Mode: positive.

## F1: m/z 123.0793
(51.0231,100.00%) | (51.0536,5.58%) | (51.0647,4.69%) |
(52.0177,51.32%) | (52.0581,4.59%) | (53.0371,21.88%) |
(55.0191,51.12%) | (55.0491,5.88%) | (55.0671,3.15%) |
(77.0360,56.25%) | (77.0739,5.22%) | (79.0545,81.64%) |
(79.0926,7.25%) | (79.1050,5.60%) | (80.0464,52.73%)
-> The ion is C8H11O+. A better scan would help confirm this. Elutes at 35.8 min.

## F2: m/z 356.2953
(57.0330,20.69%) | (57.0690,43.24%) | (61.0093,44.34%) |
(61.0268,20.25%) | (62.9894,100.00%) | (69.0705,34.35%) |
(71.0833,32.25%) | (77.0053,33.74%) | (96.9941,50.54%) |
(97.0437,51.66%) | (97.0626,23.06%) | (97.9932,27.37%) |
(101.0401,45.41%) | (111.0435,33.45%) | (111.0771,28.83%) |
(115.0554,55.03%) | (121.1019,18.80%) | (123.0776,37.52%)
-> Fragments with one fitting formula: 111.0435 C6H7O2+, 57.0690 C4H9+, 57.0330 C3H5O+. Formula: undetermined. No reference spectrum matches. Elutes at 35.8 min.

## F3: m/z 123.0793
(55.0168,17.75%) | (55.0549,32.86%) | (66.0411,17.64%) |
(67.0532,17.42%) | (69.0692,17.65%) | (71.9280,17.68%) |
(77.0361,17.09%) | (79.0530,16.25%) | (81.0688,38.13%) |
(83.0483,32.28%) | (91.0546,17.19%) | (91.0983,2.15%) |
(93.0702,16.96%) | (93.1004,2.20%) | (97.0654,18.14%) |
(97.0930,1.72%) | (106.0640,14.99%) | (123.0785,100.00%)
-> The ion is C8H11O+. A better scan would help confirm this. Elutes at 35.7 min.

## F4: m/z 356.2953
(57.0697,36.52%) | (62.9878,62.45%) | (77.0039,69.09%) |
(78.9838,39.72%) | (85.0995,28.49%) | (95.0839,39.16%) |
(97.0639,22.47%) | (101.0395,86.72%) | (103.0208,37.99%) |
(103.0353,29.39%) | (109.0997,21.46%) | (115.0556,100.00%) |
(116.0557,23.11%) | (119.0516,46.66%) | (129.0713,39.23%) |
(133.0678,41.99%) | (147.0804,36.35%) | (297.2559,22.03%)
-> Fragments with one fitting formula: 109.0997 C8H13+, 85.0995 C6H13+, 57.0697 C4H9+. Formula: undetermined. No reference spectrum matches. Elutes at 35.4 min.

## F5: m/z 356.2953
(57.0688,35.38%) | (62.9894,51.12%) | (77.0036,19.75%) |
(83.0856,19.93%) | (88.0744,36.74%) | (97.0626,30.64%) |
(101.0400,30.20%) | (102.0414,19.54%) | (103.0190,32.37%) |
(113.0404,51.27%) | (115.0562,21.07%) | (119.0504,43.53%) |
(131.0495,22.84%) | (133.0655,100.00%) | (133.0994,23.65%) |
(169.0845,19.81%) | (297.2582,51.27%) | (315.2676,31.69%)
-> Fragments with one fitting formula: 133.0994 C10H13+, 88.0744 C4H10NO+, 83.0856 C6H11+, 57.0688 C4H9+. Formula: undetermined. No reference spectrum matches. Elutes at 35.3 min.

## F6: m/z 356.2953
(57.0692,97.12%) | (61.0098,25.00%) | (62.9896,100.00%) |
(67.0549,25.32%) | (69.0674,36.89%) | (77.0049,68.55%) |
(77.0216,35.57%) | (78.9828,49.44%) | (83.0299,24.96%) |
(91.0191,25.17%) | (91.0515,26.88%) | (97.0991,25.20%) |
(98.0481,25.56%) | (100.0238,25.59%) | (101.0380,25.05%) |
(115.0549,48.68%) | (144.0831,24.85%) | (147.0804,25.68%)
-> Fragments with one fitting formula: 101.0380 C8H5+, 57.0692 C4H9+. Ranked ion formulas (unconfirmed): C21H42NOS+, score 0.15. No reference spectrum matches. Elutes at 35.3 min.

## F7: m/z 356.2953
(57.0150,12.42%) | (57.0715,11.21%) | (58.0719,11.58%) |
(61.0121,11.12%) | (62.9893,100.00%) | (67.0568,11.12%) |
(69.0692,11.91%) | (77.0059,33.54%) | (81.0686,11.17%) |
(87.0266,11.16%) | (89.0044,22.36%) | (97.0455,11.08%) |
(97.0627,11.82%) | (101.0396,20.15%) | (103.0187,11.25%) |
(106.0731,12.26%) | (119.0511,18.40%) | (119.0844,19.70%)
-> Ranked ion formulas (unconfirmed): C21H42NOS+, score 0.55. The first would be C21H41NOS as [M+H]+. Assuming C21H42NOS+: fragment formulas: 119.0844 C9H11+, 119.0511 C5H11OS+, 89.0044 C3H5OS+, 87.0266 C4H7S+, 81.0686 C6H9+, 77.0059 C2H5OS+, 69.0692 C5H9+, 62.9893 CH3OS+. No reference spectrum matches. Elutes at 35.5 min.

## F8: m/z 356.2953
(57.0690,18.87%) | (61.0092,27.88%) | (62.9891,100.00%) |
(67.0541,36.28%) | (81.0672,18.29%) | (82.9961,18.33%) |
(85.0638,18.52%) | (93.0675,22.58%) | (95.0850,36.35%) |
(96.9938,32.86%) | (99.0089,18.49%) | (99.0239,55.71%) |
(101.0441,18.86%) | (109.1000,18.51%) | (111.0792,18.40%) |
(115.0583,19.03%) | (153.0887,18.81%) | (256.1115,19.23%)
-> Fragments with one fitting formula: 109.1000 C8H13+, 95.0850 C7H11+, 67.0541 C5H7+, 57.0690 C4H9+. Formula: undetermined. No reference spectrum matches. Elutes at 35.7 min.

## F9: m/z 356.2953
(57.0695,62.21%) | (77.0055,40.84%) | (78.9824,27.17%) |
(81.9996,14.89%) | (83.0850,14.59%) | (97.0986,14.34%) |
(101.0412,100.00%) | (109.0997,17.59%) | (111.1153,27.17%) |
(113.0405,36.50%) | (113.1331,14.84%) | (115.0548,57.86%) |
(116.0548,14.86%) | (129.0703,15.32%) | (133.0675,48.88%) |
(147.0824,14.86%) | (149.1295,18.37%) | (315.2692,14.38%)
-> Fragments with one fitting formula: 111.1153 C8H15+, 109.0997 C8H13+, 83.0850 C6H11+, 57.0695 C4H9+. Formula: undetermined. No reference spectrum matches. Elutes at 35.9 min.

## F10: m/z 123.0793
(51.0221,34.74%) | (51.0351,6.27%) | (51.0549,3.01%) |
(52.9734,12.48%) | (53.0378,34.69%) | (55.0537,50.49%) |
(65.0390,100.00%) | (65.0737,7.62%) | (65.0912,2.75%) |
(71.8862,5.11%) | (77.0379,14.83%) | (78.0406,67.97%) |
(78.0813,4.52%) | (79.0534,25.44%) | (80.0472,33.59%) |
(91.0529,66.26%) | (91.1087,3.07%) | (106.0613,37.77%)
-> Ion C8H11O+, likely [M+H]+ of C8H10O; structure open. Confidence 0.89. Elutes at 35.4 min.
Candidates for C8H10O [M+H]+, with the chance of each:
- 2-Methylanisole, COc1ccccc1C (0.39)
- 4-Methylanisole, COc1ccc(C)cc1 (0.13)
- other (0.48)
Peak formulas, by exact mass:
- m/z 51.0221 C4H3+ (C4H8O lost)
- m/z 53.0378 C4H5+ (C4H6O lost)
- m/z 55.0537 C4H7+ (C4H4O lost)
- m/z 65.0390 C5H5+ (C3H6O lost)
- m/z 77.0379 C6H5+ (C2H6O lost)
- m/z 79.0534 C6H7+ (C2H4O lost)
- m/z 91.0529 C7H7+ (CH4O lost)

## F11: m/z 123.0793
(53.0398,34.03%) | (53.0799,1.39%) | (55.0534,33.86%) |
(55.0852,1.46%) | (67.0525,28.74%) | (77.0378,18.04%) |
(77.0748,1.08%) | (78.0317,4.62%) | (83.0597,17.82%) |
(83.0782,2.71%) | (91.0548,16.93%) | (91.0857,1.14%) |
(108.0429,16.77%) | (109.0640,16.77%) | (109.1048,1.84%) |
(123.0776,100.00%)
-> Mass differences fit C2H6O to 77.0378. Fragments with one fitting formula: 83.0597 C4H7N2+, 77.0378 C6H5+, 55.0534 C4H7+. Formula: undetermined. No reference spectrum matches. Elutes at 35.8 min.

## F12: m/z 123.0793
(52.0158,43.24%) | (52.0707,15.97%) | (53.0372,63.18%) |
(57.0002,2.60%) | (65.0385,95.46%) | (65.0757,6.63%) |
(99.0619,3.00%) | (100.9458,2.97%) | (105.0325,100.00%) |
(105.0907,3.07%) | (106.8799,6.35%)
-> Ion C8H11O+, likely [M+H]+ of C8H10O; structure open. Much of the strong signal is not assigned to this ion. Elutes at 35.6 min.

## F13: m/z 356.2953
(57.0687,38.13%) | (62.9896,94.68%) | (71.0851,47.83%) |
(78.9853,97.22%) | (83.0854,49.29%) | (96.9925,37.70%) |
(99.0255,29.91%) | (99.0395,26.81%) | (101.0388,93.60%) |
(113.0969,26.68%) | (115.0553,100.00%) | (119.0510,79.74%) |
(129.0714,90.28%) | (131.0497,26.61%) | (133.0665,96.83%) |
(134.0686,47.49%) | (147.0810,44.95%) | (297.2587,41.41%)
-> Fragments with one fitting formula: 83.0854 C6H11+, 71.0851 C5H11+, 57.0687 C4H9+. Formula: undetermined. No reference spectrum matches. Elutes at 35.6 min.

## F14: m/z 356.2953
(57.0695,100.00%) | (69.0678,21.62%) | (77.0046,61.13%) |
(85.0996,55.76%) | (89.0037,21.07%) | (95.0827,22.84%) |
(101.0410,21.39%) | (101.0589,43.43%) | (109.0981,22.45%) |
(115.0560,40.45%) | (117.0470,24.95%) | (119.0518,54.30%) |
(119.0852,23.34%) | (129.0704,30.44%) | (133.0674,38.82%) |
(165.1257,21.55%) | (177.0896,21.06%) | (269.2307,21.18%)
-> Ranked ion formulas (unconfirmed): C21H42NOS+, score 0.59. The first would be C21H41NOS as [M+H]+. Assuming C21H42NOS+: fragments: 165.1257 C11H17O+, 133.0674 C6H13OS+, 119.0852 C9H11+, 119.0518 C5H11OS+, 115.0560 C6H11S+, 101.0410 C5H9S+, 85.0996 C6H13+, 77.0046 C2H5OS+, 57.0695 C4H9+. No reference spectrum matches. Elutes at 35.7 min.

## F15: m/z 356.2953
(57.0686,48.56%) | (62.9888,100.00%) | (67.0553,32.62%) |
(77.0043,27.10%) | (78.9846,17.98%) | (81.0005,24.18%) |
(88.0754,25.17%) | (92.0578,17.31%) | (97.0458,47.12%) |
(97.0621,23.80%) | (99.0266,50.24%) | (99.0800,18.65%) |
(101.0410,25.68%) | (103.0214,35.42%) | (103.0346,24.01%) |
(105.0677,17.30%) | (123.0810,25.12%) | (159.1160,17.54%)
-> Fragments with one fitting formula: 159.1160 C12H15+, 99.0800 C6H11O+, 88.0754 C4H10NO+, 57.0686 C4H9+. Formula: undetermined. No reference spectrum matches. Elutes at 35.6 min.

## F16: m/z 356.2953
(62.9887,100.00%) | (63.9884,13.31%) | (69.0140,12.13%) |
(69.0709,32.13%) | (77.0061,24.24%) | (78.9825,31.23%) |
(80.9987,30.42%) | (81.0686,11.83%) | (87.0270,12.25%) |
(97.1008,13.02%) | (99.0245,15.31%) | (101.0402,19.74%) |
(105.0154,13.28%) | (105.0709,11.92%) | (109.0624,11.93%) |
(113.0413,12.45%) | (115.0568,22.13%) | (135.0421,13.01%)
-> Fragments with one fitting formula: 97.1008 C7H13+, 81.0686 C6H9+. Formula: undetermined. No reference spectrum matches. Elutes at 35.4 min.

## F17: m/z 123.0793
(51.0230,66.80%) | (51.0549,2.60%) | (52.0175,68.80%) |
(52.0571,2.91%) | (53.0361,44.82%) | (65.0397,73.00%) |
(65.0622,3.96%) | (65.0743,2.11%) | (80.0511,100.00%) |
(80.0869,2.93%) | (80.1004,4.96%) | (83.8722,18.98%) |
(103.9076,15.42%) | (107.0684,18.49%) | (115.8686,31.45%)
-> Ion C8H11O+, likely [M+H]+ of C8H10O; structure open. Much of the strong signal is not assigned to this ion. Elutes at 35.7 min.

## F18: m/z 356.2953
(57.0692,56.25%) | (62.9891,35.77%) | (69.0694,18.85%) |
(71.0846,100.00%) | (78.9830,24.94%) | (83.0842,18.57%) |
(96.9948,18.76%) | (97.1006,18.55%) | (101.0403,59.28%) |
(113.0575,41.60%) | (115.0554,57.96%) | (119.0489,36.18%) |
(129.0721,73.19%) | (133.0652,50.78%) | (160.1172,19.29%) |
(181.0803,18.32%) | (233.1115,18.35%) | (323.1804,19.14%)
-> Fragments with one fitting formula: 97.1006 C7H13+, 83.0842 C6H11+, 71.0846 C5H11+, 69.0694 C5H9+, 57.0692 C4H9+. Ranked ion formulas (unconfirmed): C21H42NOS+, score 0.46. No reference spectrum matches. Elutes at 35.5 min.

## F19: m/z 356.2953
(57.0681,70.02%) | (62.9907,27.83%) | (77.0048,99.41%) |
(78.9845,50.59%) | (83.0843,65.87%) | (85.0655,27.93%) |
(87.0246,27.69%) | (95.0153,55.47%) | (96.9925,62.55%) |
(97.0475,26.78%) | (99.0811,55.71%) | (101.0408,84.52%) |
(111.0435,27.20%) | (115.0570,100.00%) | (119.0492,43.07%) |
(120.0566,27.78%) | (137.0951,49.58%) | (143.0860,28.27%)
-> Fragments with one fitting formula: 111.0435 C6H7O2+, 83.0843 C6H11+. Ranked ion formulas (unconfirmed): C21H42NOS+, score 0.40. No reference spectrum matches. Elutes at 35.8 min.

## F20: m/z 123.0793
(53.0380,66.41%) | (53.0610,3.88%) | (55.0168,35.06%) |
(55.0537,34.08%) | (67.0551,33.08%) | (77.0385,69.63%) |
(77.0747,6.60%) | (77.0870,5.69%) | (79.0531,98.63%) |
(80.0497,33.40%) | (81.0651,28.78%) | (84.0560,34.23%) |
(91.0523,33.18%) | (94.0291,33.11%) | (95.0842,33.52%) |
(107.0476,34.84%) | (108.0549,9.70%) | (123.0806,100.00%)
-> Ion C8H11O+, likely [M+H]+ of C8H10O; structure open. Confidence 0.83. Elutes at 35.6 min.
Candidates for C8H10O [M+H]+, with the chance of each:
- 3-methylhept-2-en-6-ynal, C#CCCC(C)=CC=O (0.05)
- oct-2-en-7-yn-4-one, C#CCCC(=O)C=CC (0.05)
- other (0.90)
Peak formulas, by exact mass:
- m/z 53.0380 C4H5+ (C4H6O lost)
- m/z 55.0168 C3H3O+ (C5H8 lost)
- m/z 55.0537 C4H7+ (C4H4O lost)
- m/z 77.0385 C6H5+ (C2H6O lost)
- m/z 79.0531 C6H7+ (C2H4O lost)
- m/z 95.0842 C7H11+ (CO lost)
- m/z 107.0476 C7H7O+ (CH4 lost)
- m/z 123.0806 C8H11O+ precursor

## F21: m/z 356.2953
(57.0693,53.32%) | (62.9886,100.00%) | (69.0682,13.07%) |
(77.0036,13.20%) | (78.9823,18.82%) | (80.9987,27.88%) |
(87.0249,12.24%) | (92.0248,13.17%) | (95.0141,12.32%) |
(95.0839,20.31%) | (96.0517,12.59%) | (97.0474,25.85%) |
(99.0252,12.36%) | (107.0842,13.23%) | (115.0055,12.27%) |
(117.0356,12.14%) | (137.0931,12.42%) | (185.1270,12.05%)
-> Fragments with one fitting formula: 107.0842 C8H11+, 95.0839 C7H11+, 57.0693 C4H9+. Ranked ion formulas (unconfirmed): C21H42NOS+, score 0.48. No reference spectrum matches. Elutes at 35.9 min.

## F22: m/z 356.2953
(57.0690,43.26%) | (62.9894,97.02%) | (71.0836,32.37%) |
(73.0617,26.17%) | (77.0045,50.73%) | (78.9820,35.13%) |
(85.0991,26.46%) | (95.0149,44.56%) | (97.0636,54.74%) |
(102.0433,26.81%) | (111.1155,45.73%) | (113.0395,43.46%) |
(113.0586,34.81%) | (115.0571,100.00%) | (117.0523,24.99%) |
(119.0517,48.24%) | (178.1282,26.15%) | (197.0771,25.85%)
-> Ranked ion formulas (unconfirmed): C21H42NOS+, score 0.53. The first would be C21H41NOS as [M+H]+. Assuming C21H42NOS+: fragment formulas: 119.0517 C5H11OS+, 115.0571 C6H11S+, 111.1155 C8H15+, 97.0636 C6H9O+, 77.0045 C2H5OS+, 62.9894 CH3OS+, 57.0690 C4H9+. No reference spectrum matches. Elutes at 35.6 min.

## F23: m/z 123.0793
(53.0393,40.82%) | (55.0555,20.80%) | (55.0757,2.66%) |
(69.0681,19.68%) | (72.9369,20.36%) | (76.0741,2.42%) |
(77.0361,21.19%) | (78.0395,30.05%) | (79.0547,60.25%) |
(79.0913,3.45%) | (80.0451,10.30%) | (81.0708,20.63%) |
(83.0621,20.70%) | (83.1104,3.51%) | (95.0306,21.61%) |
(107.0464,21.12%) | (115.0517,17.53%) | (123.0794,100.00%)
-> The ion is C8H11O+. A better scan would help confirm this. Elutes at 35.4 min.

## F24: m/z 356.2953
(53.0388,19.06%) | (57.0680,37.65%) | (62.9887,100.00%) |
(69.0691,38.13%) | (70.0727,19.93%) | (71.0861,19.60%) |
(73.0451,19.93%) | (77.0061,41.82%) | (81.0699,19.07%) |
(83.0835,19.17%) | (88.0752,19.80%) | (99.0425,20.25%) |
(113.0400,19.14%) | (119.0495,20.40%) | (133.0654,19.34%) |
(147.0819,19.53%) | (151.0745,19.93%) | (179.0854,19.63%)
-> Fragments with one fitting formula: 88.0752 C4H10NO+, 81.0699 C6H9+, 69.0691 C5H9+, 53.0388 C4H5+. Formula: undetermined. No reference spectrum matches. Elutes at 35.7 min.

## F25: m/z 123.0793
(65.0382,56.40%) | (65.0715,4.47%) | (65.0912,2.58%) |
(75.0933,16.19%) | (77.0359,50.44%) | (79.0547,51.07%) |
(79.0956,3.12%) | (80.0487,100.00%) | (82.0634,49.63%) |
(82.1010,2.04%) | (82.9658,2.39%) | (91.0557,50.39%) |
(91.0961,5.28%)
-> Ion C8H11O+, likely [M+H]+ of C8H10O; structure open. Much of the strong signal is not assigned to this ion. Elutes at 35.5 min.

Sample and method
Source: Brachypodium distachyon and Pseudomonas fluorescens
Instrument: 6520 Quadrupole Time-of-Flight LC/MS
Material: plant growth solution
Strain: Bd21 and SBW25
Dataset: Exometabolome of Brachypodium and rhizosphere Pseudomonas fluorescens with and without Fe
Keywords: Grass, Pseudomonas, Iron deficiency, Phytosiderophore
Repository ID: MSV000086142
